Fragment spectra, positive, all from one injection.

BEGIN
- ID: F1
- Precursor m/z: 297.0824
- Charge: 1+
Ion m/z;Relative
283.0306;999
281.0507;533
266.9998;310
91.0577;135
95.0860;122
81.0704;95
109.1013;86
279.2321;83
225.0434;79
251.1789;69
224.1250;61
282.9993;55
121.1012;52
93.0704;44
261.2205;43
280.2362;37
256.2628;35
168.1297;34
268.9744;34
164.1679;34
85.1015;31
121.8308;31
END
Reads as iron adduct ion (FeC10H25O4S+). It comes off at 353 s.

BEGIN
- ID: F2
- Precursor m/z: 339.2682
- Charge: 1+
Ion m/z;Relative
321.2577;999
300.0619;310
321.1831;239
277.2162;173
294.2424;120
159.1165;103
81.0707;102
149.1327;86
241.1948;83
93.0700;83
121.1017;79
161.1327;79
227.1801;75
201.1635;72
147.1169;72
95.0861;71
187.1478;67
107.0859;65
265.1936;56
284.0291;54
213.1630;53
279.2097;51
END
Best ion formula, uncertain: C24H35O+. It comes off at 354 s.
Annotated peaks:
81.0707 C6H9+
93.0700 C7H9+
95.0861 C7H11+
107.0859 C8H11+
147.1169 C11H15+ loss of C13H20O
149.1327 C11H17+ loss of C13H18O
159.1165 C12H15+ loss of C12H20O
161.1327 C12H17+ loss of C12H18O
187.1478 C14H19+ loss of C10H16O
201.1635 C15H21+ loss of C9H14O
227.1801 C17H23+ loss of C7H12O
241.1948 C18H25+ loss of C6H10O
321.2577 C24H33+ loss of H2O
Possible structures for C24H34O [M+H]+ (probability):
CC12CCC3C(CCC4CC(=C5C=CC=C5)CCC43C)C1CCC2O: 20%
something else: 80%

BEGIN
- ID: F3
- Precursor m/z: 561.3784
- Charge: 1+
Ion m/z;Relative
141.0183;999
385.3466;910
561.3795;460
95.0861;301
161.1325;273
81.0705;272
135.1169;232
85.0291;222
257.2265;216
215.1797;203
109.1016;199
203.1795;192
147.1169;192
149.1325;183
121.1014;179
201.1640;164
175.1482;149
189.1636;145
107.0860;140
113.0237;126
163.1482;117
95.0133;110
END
Best ion formula, uncertain: C33H53O7+. It comes off at 362 s.
Annotated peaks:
81.0705 C6H9+
85.0291 C4H5O2+
95.0133 C5H3O2+
95.0861 C7H11+
107.0860 C8H11+
109.1016 C8H13+
113.0237 C5H5O3+
135.1169 C10H15+
141.0183 C6H5O4+
147.1169 C11H15+
149.1325 C11H17+
161.1325 C12H17+
163.1482 C12H19+
175.1482 C13H19+
189.1636 C14H21+
201.1640 C15H21+
203.1795 C15H23+
215.1797 C16H23+
257.2265 C19H29+
385.3466 C27H45O+ loss of C6H8O6
561.3795 precursor

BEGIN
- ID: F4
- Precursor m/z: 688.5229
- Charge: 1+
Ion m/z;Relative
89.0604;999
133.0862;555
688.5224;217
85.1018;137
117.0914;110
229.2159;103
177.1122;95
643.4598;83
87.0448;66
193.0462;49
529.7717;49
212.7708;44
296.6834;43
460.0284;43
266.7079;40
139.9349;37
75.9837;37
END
Ion C34H74NO12+, likely [M+NH4]+ of C34H70O12; structure open. Class: Organooxygen compounds. It comes off at 363 s.
Annotated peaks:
85.1018 C6H13+
87.0448 C4H7O2+
89.0604 C4H9O2+
117.0914 C6H13O2+
133.0862 C6H13O3+
177.1122 C8H17O4+
229.2159 C14H29O2+
688.5224 precursor
Possible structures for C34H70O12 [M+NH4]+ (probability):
CCCCCCCCCCCCOCCOCCOCCOCCOCCOCCOCCOCCOCCOCCOCCO: 36%
CCCCCCCCCCC(C)OCCOCCOCCOCCOCCOCCOCCOCCOCCOCCOCCO (in silico): 4%
something else: 60%

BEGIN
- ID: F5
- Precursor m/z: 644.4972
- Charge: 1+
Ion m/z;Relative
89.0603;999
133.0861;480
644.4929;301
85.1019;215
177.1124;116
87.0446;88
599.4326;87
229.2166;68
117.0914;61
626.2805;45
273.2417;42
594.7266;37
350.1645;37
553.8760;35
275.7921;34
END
Tentatively CCCCCCCCCCCCOCCOCCOCCOCCOCCOCCOCCOCCOCCOCCO or a related isomer (C32H66O11, [M+NH4]+). Class: Organooxygen compounds. It comes off at 363 s.
Annotated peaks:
85.1019 C6H13+
87.0446 C4H7O2+
89.0603 C4H9O2+
117.0914 C6H13O2+
133.0861 C6H13O3+
177.1124 C8H17O4+
229.2166 C14H29O2+
644.4929 precursor
Possible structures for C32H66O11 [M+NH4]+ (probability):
CCCCCCCCCCCCOCCOCCOCCOCCOCCOCCOCCOCCOCCOCCO: 64%
CC(C)CC(C)CC(CC(C)C)OCCOCCOCCOCCOCCOCCOCCOCCOCCOCCO: 3%
something else: 33%

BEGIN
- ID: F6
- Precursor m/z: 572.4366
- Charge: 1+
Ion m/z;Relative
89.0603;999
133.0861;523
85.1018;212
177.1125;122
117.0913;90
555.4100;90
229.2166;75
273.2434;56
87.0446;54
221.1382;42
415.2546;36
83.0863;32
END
Tentatively CCCCCCCCCCOCCOCCOCCOCCOCCOCCOCCOCCOCCO or a related isomer (C28H58O10, [M+NH4]+). Class: Organooxygen compounds. It comes off at 364 s.
Annotated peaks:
85.1018 C6H13+
87.0446 C4H7O2+
89.0603 C4H9O2+
117.0913 C6H13O2+
133.0861 C6H13O3+
177.1125 C8H17O4+
221.1382 C10H21O5+
229.2166 C14H29O2+
273.2434 C16H33O3+
555.4100 C28H59O10+ loss of NH3
Possible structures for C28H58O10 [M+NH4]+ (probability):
CCCCCCCCCCOCCOCCOCCOCCOCCOCCOCCOCCOCCO: 51%
CC(C)CCCCCCCOCCOCCOCCOCCOCCOCCOCCOCCOCCO: 4%
something else: 45%

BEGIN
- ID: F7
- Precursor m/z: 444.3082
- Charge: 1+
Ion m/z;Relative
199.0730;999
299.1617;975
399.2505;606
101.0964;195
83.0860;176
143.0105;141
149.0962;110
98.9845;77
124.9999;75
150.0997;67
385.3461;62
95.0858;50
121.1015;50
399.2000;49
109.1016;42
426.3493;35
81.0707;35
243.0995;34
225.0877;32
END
Best ion formula, uncertain: C20H47NO7P+. Possibly formed in the source. It comes off at 381 s.
Annotated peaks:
83.0860 C6H11+
95.0858 C7H11+
98.9845 H4O4P+
101.0964 C6H13O+
109.1016 C8H13+
124.9999 C2H6O4P+
143.0105 C2H8O5P+
149.0962 C10H13O+
199.0730 C6H16O5P+
299.1617 C12H28O6P+ loss of C8H19NO
399.2505 C18H40O7P+ loss of C2H7N

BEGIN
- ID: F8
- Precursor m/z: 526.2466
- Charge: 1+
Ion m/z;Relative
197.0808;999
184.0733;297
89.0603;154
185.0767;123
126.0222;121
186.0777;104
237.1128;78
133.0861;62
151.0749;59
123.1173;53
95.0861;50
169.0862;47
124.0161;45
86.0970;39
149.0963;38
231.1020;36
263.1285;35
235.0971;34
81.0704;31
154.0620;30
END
Small ions: 133.0861 C6H13O3+, 123.1173 C9H15+, 95.0861 C7H11+, 89.0603 C4H9O2+. Possible markers: 89.0603 (polyethylene glycol unit). No formula scored well. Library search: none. It comes off at 382 s.

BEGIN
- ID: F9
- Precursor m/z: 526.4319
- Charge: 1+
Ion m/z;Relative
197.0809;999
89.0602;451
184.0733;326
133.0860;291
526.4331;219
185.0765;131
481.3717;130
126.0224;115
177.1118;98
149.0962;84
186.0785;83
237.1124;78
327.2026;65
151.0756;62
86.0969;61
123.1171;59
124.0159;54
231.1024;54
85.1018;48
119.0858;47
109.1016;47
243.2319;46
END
Small ions: 151.0756 C9H11O2+, 149.0962 C10H13O+, 133.0860 C6H13O3+, 123.1171 C9H15+, 89.0602 C4H9O2+, 86.0969 C5H12N+. Possible markers: 133.0860 (polyethylene glycol unit), 89.0602 (polyethylene glycol unit). No formula scored well. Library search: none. It comes off at 382 s.

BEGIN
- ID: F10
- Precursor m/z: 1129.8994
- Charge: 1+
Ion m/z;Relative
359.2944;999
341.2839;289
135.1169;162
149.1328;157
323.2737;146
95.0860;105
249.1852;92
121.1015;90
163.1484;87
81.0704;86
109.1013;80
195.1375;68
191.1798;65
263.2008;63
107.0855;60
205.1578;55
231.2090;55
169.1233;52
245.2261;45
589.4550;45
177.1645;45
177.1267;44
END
Small ions: 163.1484 C12H19+, 149.1328 C11H17+, 135.1169 C10H15+, 109.1013 C8H13+, 107.0855 C8H11+, 95.0860 C7H11+, 81.0704 C6H9+. No formula scored well. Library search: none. It comes off at 391 s.

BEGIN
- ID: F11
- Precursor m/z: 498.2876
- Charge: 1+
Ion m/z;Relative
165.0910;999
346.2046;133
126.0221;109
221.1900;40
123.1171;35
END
Ion C26H44NO6S+, likely [M+H]+ of C26H43NO6S; structure open. Class: Prenol lipids. It comes off at 406 s.
Annotated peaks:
126.0221 C2H8NO3S+
165.0910 C10H13O2+
346.2046 C17H32NO4S+ loss of C9H12O2
Possible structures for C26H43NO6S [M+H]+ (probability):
Cc1c(C)c2c(c(C)c1O)CCC(C)(CCCC(C)CCCC(C)C(=O)NCCS(=O)(=O)O)O2 (in silico): 16%
something else: 84%

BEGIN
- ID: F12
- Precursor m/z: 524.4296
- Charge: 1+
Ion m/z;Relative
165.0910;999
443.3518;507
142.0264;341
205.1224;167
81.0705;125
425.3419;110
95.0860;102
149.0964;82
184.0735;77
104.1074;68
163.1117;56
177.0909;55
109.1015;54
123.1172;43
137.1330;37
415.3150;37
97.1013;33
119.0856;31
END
Ion C31H58NO5+, likely [M+NH4]+ of C31H54O5; structure open. Class: Prenol lipids. It comes off at 406 s.
Annotated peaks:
81.0705 C6H9+
95.0860 C7H11+
109.1015 C8H13+
123.1172 C9H15+
142.0264 C6H6O4+•
149.0964 C10H13O+
163.1117 C11H15O+
165.0910 C10H13O2+
177.0909 C11H13O2+
205.1224 C13H17O2+
425.3419 C29H45O2+ loss of C2H13NO3
443.3518 C29H47O3+ loss of C2H11NO2

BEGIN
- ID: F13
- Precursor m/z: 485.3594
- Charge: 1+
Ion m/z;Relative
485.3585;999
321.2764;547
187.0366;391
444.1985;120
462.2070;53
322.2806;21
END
Candidate ion formulas, none certain: C29H50NaO4+, score 0.11. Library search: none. It comes off at 408 s.

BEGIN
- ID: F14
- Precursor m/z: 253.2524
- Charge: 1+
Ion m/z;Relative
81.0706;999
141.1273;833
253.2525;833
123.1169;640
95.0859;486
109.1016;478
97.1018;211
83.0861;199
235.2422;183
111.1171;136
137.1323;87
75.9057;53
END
Ion C17H33O+, likely [M+H]+ of C17H32O; structure open. It comes off at 412 s.
Annotated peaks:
81.0706 C6H9+ loss of C11H24O
83.0861 C6H11+ loss of C11H22O
95.0859 C7H11+ loss of C10H22O
97.1018 C7H13+ loss of C10H20O
109.1016 C8H13+ loss of C9H20O
111.1171 C8H15+ loss of C9H18O
123.1169 C9H15+ loss of C8H18O
137.1323 C10H17+ loss of C7H16O
141.1273 C9H17O+ loss of C8H16
235.2422 C17H31+ loss of H2O
253.2525 precursor

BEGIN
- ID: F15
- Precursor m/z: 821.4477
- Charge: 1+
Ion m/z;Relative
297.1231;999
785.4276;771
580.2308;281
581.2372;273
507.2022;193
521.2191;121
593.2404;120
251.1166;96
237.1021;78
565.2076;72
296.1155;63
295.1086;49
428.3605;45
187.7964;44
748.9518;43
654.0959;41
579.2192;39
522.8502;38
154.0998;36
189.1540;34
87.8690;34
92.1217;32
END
Ion C48H61N4O8+, likely [M+H]+ of C48H60N4O8; structure open. It comes off at 421 s.
Annotated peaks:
237.1021 C15H13N2O+
295.1086 C17H15N2O3+
297.1231 C17H17N2O3+
565.2076 C32H29N4O6+
580.2308 C33H32N4O6+•
593.2404 C34H33N4O6+
785.4276 C48H57N4O6+ loss of 2 H2O

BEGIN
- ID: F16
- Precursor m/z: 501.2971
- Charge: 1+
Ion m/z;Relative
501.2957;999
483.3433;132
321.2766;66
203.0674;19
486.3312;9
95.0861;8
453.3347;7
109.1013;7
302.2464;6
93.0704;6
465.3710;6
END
Small ions: 109.1013 C8H13+, 95.0861 C7H11+. No formula scored well. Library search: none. It comes off at 442 s.

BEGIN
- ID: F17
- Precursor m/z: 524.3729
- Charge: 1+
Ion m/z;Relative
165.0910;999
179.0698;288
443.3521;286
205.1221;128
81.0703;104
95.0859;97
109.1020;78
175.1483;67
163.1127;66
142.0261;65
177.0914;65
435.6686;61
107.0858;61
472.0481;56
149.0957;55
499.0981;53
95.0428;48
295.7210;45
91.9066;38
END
Candidate ion formulas, none certain: C33H50NO4+, score 0.77. Top candidate: [M+H]+ of C33H49NO4. Assuming C33H50NO4+: fragments: 443.3521 C29H47O3+, 205.1221 C13H17O2+, 179.0698 C10H11O3+, 177.0914 C11H13O2+, 175.1483 C13H19+, 165.0910 C10H13O2+, 163.1127 C11H15O+, 149.0957 C10H13O+, 109.1020 C8H13+, 107.0858 C8H11+, 95.0859 C7H11+, 81.0703 C6H9+. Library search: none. It comes off at 442 s.

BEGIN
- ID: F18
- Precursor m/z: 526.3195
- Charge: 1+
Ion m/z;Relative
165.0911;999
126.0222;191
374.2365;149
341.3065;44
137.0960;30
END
Ion C28H48NO6S+, likely [M+H]+ of C28H47NO6S; structure open. Class: Prenol lipids. It comes off at 467 s.
Annotated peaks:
126.0222 C2H8NO3S+
165.0911 C10H13O2+
341.3065 C21H41O3+ loss of C7H7NO3S
374.2365 C19H36NO4S+ loss of C9H12O2
Possible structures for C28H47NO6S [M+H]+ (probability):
Cc1c(C)c2c(c(C)c1O)CCC(C)(CCCC(C)CCCC(C)CCC(=O)NCCS(=O)(=O)O)O2 (in silico): 17%
something else: 83%

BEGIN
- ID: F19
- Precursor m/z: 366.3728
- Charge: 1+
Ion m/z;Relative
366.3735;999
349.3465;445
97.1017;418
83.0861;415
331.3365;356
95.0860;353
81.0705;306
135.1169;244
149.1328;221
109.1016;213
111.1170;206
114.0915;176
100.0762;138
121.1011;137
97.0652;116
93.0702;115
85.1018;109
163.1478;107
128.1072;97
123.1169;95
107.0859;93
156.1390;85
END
A weak lead: FA 24:1 amide, C24H47NO, [M+H]+. It comes off at 522 s.
Annotated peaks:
81.0705 C6H9+
83.0861 C6H11+
85.1018 C6H13+
93.0702 C7H9+
95.0860 C7H11+
97.0652 C6H9O+
97.1017 C7H13+
100.0762 C5H10NO+
107.0859 C8H11+
109.1016 C8H13+
111.1170 C8H15+
114.0915 C6H12NO+
123.1169 C9H15+
128.1072 C7H14NO+
135.1169 C10H15+
149.1328 C11H17+
156.1390 C9H18NO+
163.1478 C12H19+
331.3365 C24H43+ loss of H2O + NH3
349.3465 C24H45O+ loss of NH3
366.3735 precursor

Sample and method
Species: Mus musculus
Instrument: Q Exactive
Study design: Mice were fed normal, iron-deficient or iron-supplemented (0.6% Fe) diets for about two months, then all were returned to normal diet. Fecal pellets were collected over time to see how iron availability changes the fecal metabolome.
Run details: treatment: normal diet (control); time: day 61; material: feces; method: C18 reverse phase, ESI positive, Q Exactive, microflow; health: healthy; extract: methanol-water (4:1)
Title: 09182020 Mouse diet study microflow
